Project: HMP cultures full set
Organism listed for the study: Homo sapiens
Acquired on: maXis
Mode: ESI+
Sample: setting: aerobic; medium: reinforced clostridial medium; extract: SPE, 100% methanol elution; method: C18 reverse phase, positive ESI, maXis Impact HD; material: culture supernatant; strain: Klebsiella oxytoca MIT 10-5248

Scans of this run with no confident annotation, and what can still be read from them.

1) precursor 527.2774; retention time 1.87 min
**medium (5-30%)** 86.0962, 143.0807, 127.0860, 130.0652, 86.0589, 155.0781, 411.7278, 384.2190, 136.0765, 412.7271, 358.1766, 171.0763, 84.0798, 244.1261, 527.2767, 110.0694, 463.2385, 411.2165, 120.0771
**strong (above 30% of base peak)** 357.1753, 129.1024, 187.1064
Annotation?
By mass alone: 130.0652 C9H8N+, 86.0962 C5H12N+, 86.0589 C4H8NO+, 84.0798 C5H10N+. Commonly read as 130.0652 (indole methylene), 86.0962 (leucine or isoleucine immonium), though other structures fit. Formula: undetermined. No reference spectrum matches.

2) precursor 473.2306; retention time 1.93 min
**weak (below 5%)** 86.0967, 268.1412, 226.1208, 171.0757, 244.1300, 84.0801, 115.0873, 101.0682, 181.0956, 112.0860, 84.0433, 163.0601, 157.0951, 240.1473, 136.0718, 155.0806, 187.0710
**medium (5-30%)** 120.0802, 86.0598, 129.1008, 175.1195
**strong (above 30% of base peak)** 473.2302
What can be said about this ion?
By mass alone: 115.0873 C5H11N2O+, 86.0967 C5H12N+, 86.0598 C4H8NO+, 84.0801 C5H10N+. Commonly read as 86.0967 (leucine or isoleucine immonium), 84.0801 (lysine or pipecolate immonium), though other structures fit. Formula: undetermined. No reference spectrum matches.

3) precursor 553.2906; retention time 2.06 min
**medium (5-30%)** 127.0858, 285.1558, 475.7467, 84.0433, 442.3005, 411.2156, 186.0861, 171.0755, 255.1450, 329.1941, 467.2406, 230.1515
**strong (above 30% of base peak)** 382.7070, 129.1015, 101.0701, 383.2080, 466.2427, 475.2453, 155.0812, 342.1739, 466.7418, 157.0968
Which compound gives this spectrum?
By mass alone: 101.0701 C4H9N2O+. Formula: undetermined. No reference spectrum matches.

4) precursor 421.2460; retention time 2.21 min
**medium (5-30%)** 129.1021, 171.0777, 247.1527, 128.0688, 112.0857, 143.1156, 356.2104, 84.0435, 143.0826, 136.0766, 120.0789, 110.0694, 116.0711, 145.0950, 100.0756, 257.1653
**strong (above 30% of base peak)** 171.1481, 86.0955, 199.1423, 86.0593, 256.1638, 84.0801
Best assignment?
By mass alone: 116.0711 C5H10NO2+, 86.0955 C5H12N+, 86.0593 C4H8NO+, 84.0801 C5H10N+. Commonly read as 86.0955 (leucine or isoleucine immonium), 84.0801 (lysine or pipecolate immonium), though other structures fit. Formula: undetermined. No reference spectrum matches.

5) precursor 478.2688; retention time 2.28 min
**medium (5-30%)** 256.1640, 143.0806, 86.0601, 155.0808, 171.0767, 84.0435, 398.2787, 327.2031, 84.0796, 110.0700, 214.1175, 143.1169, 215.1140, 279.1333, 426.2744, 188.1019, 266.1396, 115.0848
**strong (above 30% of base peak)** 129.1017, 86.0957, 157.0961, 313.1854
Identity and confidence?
By mass alone: 86.0957 C5H12N+, 86.0601 C4H8NO+, 84.0796 C5H10N+, 84.0435 C4H6NO+. Commonly read as 86.0957 (leucine or isoleucine immonium), 84.0796 (lysine or pipecolate immonium), 84.0435 (glutamate or glutamine fragment), though other structures fit. Formula: undetermined. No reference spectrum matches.

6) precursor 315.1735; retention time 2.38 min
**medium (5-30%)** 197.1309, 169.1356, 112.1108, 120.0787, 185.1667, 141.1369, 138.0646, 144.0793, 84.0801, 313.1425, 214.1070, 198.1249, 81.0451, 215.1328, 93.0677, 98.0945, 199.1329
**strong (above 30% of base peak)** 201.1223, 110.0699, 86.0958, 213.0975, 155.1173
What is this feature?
By mass alone: 141.1369 C8H17N2+, 112.1108 C7H14N+, 86.0958 C5H12N+, 84.0801 C5H10N+, 81.0451 C4H5N2+. Commonly read as 86.0958 (leucine or isoleucine immonium), though other structures fit. Formula: undetermined. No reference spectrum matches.

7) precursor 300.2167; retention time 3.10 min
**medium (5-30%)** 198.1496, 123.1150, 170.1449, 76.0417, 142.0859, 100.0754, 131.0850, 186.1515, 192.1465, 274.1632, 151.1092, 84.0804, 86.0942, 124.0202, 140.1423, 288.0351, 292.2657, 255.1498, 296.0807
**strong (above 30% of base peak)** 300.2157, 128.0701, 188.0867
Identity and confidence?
Ion C16H30NO4+, likely [M+H]+ of C16H29NO4; structure open.

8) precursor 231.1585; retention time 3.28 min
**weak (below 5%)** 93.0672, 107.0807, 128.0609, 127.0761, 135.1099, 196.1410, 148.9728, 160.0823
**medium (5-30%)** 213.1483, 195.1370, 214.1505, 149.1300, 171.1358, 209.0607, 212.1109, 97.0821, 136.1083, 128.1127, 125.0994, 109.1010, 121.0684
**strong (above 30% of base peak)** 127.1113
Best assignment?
Ion C12H23O4+, likely [M+H]+ of C12H22O4; structure open.
Fragment ions: 109.1010 = C8H13+ | 127.1113 = C8H15O+ | 195.1370 = C12H19O2+ loss of 2 H2O | 213.1483 = C12H21O3+ loss of H2O
